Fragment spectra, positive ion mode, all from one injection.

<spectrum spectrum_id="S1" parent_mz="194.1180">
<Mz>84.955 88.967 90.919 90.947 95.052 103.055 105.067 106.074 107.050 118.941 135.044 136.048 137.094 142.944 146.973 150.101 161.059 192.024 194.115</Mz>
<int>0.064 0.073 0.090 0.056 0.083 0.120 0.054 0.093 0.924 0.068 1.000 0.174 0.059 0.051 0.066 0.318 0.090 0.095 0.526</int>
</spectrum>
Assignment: Precursor loses C3H9N to 135.044, C3H9NO2 to 103.055. Small ions: 107.050 C7H7O+, 103.055 C8H7+. Elutes at 135 s.

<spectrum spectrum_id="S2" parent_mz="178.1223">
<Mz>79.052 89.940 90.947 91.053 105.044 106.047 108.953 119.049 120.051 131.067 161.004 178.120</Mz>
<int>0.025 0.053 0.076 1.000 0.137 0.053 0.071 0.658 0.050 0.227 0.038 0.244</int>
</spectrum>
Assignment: The ion is C11H16NO+. This scan alone may not settle the call. (p = 0.95). Elutes at 136 s.
Annotated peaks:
- m/z 119.049 C8H7O+ (loss of C3H9N)
- m/z 91.053 C7H7+ (loss of C4H9NO)

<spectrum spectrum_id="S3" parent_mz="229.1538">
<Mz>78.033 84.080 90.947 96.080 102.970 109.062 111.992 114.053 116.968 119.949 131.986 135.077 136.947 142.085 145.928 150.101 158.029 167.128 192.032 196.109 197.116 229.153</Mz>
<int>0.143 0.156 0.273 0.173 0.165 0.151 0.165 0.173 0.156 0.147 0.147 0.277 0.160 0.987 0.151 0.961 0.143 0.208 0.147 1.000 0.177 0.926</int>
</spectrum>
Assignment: Small ions: 96.080 C6H10N+, 84.080 C5H10N+. Often a marker: 84.080 (lysine or pipecolate immonium); isomers are possible. Elutes at 136 s.

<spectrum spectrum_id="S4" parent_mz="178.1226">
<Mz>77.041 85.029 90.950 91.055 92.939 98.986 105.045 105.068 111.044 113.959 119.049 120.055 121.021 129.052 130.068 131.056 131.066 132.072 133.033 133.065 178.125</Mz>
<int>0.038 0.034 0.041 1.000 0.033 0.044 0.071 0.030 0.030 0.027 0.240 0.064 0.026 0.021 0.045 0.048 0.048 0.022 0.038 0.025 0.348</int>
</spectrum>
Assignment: The ion is C11H16NO+. This scan alone may not settle the call. (p = 0.95). Elutes at 137 s.
Annotated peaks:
- m/z 178.125 C11H16NO+ precursor
- m/z 119.049 C8H7O+ (loss of C3H9N)
- m/z 91.055 C7H7+ (loss of C4H9NO)

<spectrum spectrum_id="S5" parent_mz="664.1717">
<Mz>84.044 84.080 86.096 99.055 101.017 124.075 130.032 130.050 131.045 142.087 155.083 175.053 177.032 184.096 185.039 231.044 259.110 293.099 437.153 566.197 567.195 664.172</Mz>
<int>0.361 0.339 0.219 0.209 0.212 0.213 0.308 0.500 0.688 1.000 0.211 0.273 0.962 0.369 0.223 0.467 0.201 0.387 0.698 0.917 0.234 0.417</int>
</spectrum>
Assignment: Precursor loses H3PO4 to 566.197. Small ions: 142.087 C7H12NO2+, 130.050 C5H8NO3+, 99.055 C4H7N2O+, 86.096 C5H12N+, 84.080 C5H10N+, 84.044 C4H6NO+. Often a marker: 86.096 (leucine or isoleucine immonium), 84.080 (lysine or pipecolate immonium), 84.044 (glutamate or glutamine fragment); isomers are possible. Elutes at 138 s.

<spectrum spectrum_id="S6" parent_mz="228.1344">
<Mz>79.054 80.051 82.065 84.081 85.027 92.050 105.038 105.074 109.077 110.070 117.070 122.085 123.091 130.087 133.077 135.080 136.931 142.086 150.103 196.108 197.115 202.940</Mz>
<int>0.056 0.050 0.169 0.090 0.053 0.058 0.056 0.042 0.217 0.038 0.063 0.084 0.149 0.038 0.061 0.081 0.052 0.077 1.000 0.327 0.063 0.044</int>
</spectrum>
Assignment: Best ion formula, uncertain: C10H18N3O3+. This scan alone may not settle the call. (p = 0.68). Elutes at 139 s.
Annotated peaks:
- m/z 196.108 C9H14N3O2+ (loss of CH4O)
- m/z 150.103 C8H12N3+ (loss of C2H6O3)
- m/z 142.086 C7H12NO2+ (loss of C3H6N2O)
- m/z 135.080 C9H11O+ (loss of CH7N3O2)
- m/z 123.091 C7H11N2+
- m/z 117.070 C9H9+
- m/z 109.077 C6H9N2+
- m/z 92.050 C6H6N+
- m/z 84.081 C5H10N+
- m/z 82.065 C5H8N+
- m/z 79.054 C6H7+

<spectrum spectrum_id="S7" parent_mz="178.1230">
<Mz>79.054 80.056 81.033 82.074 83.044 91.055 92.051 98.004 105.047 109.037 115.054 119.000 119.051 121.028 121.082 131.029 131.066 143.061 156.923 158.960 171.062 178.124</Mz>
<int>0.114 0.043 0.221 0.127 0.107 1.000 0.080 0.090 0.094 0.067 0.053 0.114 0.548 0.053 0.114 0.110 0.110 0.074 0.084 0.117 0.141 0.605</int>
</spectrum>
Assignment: Precursor loses C3H9N to 119.051. Small ions: 91.055 C7H7+, 79.054 C6H7+. Often a marker: 91.055 (benzyl or tropylium); isomers are possible. Elutes at 139 s.

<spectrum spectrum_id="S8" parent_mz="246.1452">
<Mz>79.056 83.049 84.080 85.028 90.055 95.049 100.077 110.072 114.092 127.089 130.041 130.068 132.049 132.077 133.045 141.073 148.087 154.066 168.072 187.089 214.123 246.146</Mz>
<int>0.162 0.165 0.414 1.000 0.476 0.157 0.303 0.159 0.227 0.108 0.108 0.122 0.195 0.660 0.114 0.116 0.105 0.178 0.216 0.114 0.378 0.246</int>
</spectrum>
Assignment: Small ions: 114.092 C6H12NO+, 90.055 C3H8NO2+, 85.028 C4H5O2+, 84.080 C5H10N+. Often a marker: 84.080 (lysine or pipecolate immonium); isomers are possible. Candidate ion formulas, none certain: C10H20N3O4+, score 0.15. Elutes at 139 s.

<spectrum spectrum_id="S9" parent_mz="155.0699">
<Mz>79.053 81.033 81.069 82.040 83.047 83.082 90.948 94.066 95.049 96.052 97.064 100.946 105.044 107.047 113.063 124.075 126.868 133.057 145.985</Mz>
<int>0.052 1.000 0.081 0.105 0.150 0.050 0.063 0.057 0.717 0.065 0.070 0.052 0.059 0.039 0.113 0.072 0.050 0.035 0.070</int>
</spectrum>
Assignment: The ion is C8H11O3+. This scan alone may not settle the call. (p = 0.97). Elutes at 144 s.
Candidates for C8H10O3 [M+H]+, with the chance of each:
- 0.15 methyl 3-(furan-2-yl)propanoate, COC(=O)CCc1ccco1
- 0.03 methyl 3-(furan-3-yl)propanoate, COC(=O)CCc1ccoc1
- 0.82 none of these
Annotated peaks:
- m/z 97.064 C6H9O+ (loss of C2H2O2)
- m/z 95.049 C6H7O+ (loss of C2H4O2)
- m/z 81.069 C6H9+ (loss of C2H2O3)
- m/z 81.033 C5H5O+ (loss of C3H6O2)
- m/z 79.053 C6H7+ (loss of C2H4O3)

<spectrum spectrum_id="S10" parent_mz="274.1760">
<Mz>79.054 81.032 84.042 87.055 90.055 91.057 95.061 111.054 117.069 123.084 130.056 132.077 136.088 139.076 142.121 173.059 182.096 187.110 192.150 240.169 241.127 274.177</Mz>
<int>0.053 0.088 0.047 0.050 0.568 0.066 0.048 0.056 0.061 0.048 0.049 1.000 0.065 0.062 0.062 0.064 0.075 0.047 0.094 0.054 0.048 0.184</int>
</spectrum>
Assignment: Best ion formula, uncertain: C12H24N3O4+. Likely class: Carboxylic acids and derivatives. This scan alone may not settle the call. (p = 0.80). Elutes at 145 s.
Annotated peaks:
- m/z 274.177 C12H24N3O4+ precursor
- m/z 192.150 C11H18N3+ (loss of CH6O4)
- m/z 139.076 C8H11O2+
- m/z 136.088 C7H10N3+
- m/z 132.077 C4H10N3O2+
- m/z 117.069 C9H9+
- m/z 90.055 C3H8NO2+
- m/z 87.055 C3H7N2O+
- m/z 79.054 C6H7+

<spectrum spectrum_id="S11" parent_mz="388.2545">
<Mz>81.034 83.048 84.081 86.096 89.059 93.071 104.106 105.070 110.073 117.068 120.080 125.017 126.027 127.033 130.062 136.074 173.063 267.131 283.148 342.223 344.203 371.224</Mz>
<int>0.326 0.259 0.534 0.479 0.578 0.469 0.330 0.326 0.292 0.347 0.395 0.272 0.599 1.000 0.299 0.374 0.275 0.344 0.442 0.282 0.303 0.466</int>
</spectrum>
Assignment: Best ion formula, uncertain: C16H38NO9+. This scan alone may not settle the call. Elutes at 146 s.

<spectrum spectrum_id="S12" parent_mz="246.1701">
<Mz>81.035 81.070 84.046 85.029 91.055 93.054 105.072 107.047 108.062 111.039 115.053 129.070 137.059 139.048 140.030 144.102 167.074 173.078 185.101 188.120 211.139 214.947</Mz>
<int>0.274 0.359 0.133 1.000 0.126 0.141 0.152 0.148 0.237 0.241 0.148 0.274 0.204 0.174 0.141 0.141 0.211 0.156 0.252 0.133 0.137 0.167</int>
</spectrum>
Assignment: The ion is C12H24NO4+. Much of the strong signal is not assigned to this ion. Elutes at 146 s.

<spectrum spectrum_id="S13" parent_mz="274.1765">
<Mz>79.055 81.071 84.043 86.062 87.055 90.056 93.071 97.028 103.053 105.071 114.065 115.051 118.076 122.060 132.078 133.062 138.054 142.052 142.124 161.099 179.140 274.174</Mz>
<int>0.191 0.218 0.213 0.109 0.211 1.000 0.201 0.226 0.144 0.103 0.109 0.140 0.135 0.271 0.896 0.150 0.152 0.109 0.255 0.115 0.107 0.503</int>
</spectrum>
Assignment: Small ions: 90.056 C3H8NO2+, 87.055 C3H7N2O+, 79.055 C6H7+. Candidate ion formulas, none certain: C12H24N3O4+, score 0.08. Elutes at 146 s.

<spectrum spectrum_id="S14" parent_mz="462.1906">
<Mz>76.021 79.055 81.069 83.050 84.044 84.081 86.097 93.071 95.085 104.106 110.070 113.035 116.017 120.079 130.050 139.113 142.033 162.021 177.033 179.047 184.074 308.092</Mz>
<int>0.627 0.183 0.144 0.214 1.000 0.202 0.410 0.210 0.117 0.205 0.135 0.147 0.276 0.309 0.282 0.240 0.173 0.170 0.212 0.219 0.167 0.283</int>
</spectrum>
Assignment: Best ion formula, uncertain: C19H32N3O8S+. Likely class: Carboxylic acids and derivatives. (p = 0.76). Elutes at 147 s.
Annotated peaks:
- m/z 308.092 C10H18N3O6S+
- m/z 184.074 C4H14N3O3S+
- m/z 130.050 C5H8NO3+
- m/z 116.017 C4H6NOS+
- m/z 113.035 C4H5N2O2+
- m/z 110.070 C5H8N3+
- m/z 104.106 C5H14NO+
- m/z 95.085 C7H11+
- m/z 86.097 C5H12N+
- m/z 84.081 C5H10N+
- m/z 84.044 C4H6NO+
- m/z 81.069 C6H9+
- m/z 79.055 C6H7+
- m/z 76.021 C2H6NS+

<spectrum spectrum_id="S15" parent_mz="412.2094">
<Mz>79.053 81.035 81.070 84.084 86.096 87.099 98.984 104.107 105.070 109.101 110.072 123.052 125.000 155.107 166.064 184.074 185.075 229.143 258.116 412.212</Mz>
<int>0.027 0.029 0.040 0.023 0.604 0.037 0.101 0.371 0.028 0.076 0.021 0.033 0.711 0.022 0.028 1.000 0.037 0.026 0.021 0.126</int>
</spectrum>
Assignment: Tentatively the lipid LPC 9:1;O (C17H34NO8P, [M+H]+). (p = 0.73). Elutes at 147 s.
Annotated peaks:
- m/z 412.212 C17H35NO8P+ precursor
- m/z 184.074 C5H15NO4P+
- m/z 125.000 C2H6O4P+
- m/z 109.101 C8H13+
- m/z 104.107 C5H14NO+
- m/z 98.984 H4O4P+
- m/z 86.096 C5H12N+
- m/z 81.070 C6H9+

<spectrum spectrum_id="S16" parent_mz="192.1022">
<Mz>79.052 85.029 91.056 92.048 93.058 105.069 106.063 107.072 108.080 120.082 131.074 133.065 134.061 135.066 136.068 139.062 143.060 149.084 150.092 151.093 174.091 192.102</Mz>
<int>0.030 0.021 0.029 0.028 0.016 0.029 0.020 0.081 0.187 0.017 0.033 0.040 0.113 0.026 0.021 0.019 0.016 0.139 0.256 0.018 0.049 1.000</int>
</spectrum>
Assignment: The ion is C11H14NO2+. This scan alone may not settle the call. (p = 0.96). Elutes at 148 s.
Annotated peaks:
- m/z 192.102 C11H14NO2+ precursor
- m/z 174.091 C11H12NO+ (loss of H2O)
- m/z 150.092 C9H12NO+ (loss of C2H2O)
- m/z 149.084 C9H11NO+•
- m/z 133.065 C9H9O+ (loss of C2H5NO)
- m/z 108.080 C7H10N+ (loss of C4H4O2)
- m/z 107.072 C7H9N+•
- m/z 105.069 C8H9+ (loss of C3H5NO2)
- m/z 85.029 C4H5O2+

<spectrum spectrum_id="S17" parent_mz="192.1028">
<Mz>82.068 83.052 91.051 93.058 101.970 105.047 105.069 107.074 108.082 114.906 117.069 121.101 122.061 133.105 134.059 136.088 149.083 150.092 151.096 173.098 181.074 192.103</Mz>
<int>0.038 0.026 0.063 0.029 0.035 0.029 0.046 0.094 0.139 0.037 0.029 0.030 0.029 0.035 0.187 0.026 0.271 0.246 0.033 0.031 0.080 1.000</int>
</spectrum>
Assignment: The ion is C11H14NO2+. This scan alone may not settle the call. Elutes at 151 s.

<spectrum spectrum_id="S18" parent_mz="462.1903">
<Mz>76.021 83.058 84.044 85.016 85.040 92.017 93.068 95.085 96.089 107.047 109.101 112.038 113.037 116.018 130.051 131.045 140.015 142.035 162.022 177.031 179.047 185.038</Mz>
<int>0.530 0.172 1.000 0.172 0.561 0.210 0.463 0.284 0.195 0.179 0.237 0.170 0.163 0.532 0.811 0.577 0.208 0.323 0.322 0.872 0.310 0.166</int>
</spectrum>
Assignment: Ion C19H32N3O8S+, likely [M+H]+ of C19H31N3O8S; structure open. Likely class: Carboxylic acids and derivatives. (p = 0.77). Elutes at 152 s.
Annotated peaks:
- m/z 162.022 C5H8NO3S+
- m/z 142.035 C2H8NO6+
- m/z 140.015 C6H6NOS+
- m/z 131.045 C4H7N2O3+
- m/z 130.051 C5H8NO3+
- m/z 109.101 C8H13+
- m/z 107.047 C5H5N3+•
- m/z 95.085 C7H11+
- m/z 92.017 C2H6NOS+
- m/z 85.040 C3H5N2O+
- m/z 84.044 C4H6NO+
- m/z 76.021 C2H6NS+

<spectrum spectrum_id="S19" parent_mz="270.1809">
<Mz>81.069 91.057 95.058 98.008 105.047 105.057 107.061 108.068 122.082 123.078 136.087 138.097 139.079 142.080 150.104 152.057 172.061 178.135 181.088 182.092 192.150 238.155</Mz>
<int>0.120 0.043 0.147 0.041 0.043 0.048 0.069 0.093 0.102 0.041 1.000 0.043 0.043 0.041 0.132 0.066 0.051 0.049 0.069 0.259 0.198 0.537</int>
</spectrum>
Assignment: Ion C13H24N3O3+, likely [M+H]+ of C13H23N3O3; structure open. (p = 0.79). Elutes at 152 s.
Annotated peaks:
- m/z 238.155 C12H20N3O2+ (loss of CH4O)
- m/z 192.150 C11H18N3+ (loss of C2H6O3)
- m/z 182.092 C8H12N3O2+ (loss of C5H12O)
- m/z 150.104 C10H14O+•
- m/z 136.087 C7H10N3+
- m/z 122.082 C4H12NO3+
- m/z 107.061 C6H7N2+
- m/z 81.069 C6H9+

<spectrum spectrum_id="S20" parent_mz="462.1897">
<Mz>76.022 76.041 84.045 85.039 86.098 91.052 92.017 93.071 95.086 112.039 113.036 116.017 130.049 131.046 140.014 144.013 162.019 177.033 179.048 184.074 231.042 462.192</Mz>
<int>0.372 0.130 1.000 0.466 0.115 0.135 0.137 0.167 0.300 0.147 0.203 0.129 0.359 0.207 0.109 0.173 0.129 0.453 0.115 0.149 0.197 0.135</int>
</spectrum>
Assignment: Ion C19H32N3O8S+, likely [M+H]+ of C19H31N3O8S; structure open. Likely class: Carboxylic acids and derivatives. (p = 0.77). Elutes at 153 s.
Annotated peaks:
- m/z 462.192 C19H32N3O8S+ precursor
- m/z 231.042 C8H11N2O4S+
- m/z 184.074 C9H12O4+•
- m/z 144.013 CH6NO7+
- m/z 116.017 C4H6NOS+
- m/z 112.039 C5H6NO2+
- m/z 95.086 C7H11+
- m/z 92.017 C2H6NOS+
- m/z 85.039 C3H5N2O+
- m/z 84.045 C4H6NO+
- m/z 76.022 C2H6NS+

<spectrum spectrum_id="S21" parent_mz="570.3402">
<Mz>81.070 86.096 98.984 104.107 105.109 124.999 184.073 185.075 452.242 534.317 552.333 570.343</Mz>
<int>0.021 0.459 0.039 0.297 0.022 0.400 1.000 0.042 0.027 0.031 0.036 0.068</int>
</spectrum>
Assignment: Small ions: 104.107 C5H14NO+, 86.096 C5H12N+. Often a marker: 104.107 (choline); isomers are possible. Candidate ion formulas, none certain: C31H49NNaO7+, score 0.40. Elutes at 155 s.

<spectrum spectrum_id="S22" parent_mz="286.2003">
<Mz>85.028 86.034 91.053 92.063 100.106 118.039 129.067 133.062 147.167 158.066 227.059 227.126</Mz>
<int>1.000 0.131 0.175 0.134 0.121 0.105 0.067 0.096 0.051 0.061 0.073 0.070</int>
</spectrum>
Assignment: The ion is C15H28NO4+. This scan alone may not settle the call. (p = 0.96). Elutes at 156 s.
Annotated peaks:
- m/z 85.028 C4H5O2+

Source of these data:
Organism or sample type: Mus musculus
MS platform: maXis
Study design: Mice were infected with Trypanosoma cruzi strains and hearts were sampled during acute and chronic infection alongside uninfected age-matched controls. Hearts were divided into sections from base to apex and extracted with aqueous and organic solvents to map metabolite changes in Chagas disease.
Material: heart tissue
Health: uninfected control
Data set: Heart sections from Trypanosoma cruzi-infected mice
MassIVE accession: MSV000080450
